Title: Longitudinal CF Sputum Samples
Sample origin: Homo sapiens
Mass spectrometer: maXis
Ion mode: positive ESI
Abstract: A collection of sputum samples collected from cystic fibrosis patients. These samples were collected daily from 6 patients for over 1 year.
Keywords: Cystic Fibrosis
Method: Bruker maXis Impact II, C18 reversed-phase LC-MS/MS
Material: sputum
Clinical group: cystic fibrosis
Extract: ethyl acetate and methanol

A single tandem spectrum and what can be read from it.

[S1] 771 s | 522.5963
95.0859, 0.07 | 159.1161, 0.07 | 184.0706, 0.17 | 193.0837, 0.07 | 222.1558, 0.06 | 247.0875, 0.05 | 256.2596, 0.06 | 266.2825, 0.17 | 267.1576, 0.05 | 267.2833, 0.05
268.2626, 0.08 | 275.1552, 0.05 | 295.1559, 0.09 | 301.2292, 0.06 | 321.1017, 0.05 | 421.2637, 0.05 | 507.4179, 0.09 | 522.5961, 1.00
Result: Small ions: 159.1161 C12H15+, 95.0859 C7H11+.
